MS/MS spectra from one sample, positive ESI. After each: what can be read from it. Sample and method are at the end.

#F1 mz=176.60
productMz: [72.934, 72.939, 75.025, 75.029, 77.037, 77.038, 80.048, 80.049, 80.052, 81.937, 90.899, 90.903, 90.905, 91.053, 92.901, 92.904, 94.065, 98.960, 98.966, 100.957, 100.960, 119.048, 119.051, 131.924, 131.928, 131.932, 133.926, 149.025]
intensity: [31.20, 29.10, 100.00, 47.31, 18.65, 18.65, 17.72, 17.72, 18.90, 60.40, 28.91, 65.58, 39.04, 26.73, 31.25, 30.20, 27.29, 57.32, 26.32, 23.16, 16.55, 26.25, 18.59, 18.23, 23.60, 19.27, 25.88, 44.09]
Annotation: Unknown. Retention time: 13.1 min.

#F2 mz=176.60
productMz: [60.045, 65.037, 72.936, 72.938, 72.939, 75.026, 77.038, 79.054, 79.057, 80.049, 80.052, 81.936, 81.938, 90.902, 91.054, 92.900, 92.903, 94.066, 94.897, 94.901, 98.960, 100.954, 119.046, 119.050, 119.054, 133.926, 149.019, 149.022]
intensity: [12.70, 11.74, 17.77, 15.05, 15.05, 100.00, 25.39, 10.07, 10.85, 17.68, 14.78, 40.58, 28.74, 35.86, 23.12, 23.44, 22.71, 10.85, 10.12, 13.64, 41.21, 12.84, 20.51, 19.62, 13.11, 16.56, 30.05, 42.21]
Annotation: Unassigned. Retention time: 13.1 min.

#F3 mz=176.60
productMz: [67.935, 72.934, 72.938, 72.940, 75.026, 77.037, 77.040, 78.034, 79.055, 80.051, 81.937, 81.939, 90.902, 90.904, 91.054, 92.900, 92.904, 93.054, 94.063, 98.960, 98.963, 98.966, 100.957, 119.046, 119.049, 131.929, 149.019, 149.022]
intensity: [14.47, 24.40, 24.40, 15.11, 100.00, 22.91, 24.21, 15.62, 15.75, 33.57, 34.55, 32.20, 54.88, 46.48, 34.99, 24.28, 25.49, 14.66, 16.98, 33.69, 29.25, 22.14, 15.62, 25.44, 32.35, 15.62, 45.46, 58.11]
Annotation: Reads as inorganic or metal-containing ion. This scan alone may not settle the call. Retention time: 13.0 min.

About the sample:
Run type: blank
Method: in-house method, reversed-phase LC-HRMS
Repository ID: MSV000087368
